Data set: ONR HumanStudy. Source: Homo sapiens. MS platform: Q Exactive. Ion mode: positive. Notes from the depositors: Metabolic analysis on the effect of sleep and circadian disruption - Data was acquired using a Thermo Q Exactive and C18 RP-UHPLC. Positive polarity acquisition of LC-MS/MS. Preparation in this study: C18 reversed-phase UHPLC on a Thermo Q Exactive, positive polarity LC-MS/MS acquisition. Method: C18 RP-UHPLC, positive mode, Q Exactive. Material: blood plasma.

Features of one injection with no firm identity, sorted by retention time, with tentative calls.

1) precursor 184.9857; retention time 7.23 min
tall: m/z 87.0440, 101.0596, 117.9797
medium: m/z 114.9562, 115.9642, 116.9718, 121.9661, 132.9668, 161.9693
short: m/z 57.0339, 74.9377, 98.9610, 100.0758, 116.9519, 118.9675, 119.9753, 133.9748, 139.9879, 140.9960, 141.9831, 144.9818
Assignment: Likely inorganic or metal-containing ion.

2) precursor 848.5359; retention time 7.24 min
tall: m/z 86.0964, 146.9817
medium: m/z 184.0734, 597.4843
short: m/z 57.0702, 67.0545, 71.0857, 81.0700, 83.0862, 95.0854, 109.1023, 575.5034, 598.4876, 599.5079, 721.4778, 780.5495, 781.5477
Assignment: Ion formula probably C45H80NNaO10P+. This ion alone may not settle the call.

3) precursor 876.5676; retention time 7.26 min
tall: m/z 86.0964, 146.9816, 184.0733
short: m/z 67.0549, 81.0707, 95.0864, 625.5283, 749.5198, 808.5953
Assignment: By mass alone: 95.0864 C7H11+, 86.0964 C5H12N+, 81.0707 C6H9+, 67.0549 C5H7+.

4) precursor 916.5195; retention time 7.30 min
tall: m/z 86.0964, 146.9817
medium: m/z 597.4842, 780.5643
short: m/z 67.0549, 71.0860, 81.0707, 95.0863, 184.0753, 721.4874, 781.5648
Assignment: By mass alone: 95.0863 C7H11+, 86.0964 C5H12N+, 81.0707 C6H9+, 67.0549 C5H7+.

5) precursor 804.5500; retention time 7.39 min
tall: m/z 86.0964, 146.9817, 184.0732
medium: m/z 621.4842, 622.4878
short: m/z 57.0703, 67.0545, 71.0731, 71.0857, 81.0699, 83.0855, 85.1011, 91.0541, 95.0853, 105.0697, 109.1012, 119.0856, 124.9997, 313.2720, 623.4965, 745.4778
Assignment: Fragment formulas: 146.9817 C2H5NaO4P+, 86.0964 C5H12N+. C44H80NNaO8P+; most likely C44H80NO8P as [M+Na]+. No structure assigned. Likely class: Glycerophospholipids.

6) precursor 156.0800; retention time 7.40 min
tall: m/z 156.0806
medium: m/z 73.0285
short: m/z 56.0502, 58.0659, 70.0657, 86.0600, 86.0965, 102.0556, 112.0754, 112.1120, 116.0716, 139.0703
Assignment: By mass alone: 56.0502 C3H6N+.

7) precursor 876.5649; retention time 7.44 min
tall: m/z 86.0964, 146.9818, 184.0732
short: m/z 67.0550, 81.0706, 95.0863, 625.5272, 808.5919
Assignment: By mass alone: 95.0863 C7H11+, 86.0964 C5H12N+, 81.0706 C6H9+, 67.0550 C5H7+.

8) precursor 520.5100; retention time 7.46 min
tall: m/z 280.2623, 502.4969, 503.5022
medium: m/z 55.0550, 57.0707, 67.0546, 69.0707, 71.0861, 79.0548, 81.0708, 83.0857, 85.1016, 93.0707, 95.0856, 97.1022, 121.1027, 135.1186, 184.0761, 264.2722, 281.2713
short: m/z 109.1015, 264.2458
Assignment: By mass alone: 95.0856 C7H11+, 93.0707 C7H9+, 83.0857 C6H11+, 81.0708 C6H9+, 69.0707 C5H9+, 67.0546 C5H7+, 57.0707 C4H9+, 55.0550 C4H7+.

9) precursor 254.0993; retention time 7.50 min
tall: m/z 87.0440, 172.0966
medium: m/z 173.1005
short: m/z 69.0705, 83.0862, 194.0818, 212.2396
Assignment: Fragment formulas: 172.0966 C8H14NO3+, 87.0440 C4H7O2+. [M+Na]+ of C10H17NO5; best candidate, uncertain: 2-[acetyl(2-acetyloxyethyl)amino]ethyl acetate, CC(=O)OCCN(CCOC(C)=O)C(C)=O. Likely class: Carboxylic acids and derivatives.
Chance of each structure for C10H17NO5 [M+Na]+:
- 2-[acetyl(2-acetyloxyethyl)amino]ethyl acetate, CC(=O)OCCN(CCOC(C)=O)C(C)=O: 0.64
- other: 0.36

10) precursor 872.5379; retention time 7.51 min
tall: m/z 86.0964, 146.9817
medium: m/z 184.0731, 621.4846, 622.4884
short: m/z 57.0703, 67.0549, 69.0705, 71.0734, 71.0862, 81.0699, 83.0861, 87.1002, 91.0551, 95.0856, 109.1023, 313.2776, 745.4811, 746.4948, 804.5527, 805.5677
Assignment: By mass alone: 95.0856 C7H11+, 91.0551 C7H7+, 86.0964 C5H12N+, 81.0699 C6H9+, 67.0549 C5H7+, 57.0703 C4H9+.

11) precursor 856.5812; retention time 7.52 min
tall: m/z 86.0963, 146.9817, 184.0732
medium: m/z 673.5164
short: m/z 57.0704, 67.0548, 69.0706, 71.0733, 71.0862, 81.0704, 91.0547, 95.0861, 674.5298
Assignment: Fragments: 146.9817 C2H5NaO4P+, 86.0963 C5H12N+, 57.0704 C4H9+. A weak lead: PC 40:6, C48H84NO8P, [M+Na]+.

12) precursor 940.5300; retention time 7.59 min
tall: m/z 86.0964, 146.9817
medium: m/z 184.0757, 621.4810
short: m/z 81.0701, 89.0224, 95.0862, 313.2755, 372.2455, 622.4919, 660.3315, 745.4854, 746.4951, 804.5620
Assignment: By mass alone: 86.0964 C5H12N+, 81.0701 C6H9+.

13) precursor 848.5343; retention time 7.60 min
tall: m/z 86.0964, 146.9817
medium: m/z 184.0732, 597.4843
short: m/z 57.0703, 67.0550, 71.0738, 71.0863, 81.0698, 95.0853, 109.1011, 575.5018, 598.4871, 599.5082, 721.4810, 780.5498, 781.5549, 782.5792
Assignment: Ion formula probably C45H80NNaO10P+. This ion alone may not settle the call.

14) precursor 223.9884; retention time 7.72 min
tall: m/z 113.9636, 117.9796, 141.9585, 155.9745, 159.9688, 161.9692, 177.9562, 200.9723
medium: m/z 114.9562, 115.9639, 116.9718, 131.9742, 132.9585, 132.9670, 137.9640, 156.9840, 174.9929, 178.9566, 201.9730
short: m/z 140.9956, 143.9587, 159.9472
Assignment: Likely inorganic or metal-containing ion.

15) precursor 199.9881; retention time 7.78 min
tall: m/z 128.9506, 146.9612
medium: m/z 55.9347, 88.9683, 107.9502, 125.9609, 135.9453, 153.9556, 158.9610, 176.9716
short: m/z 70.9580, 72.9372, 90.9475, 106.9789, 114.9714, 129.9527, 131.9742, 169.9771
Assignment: Likely inorganic or metal-containing ion.
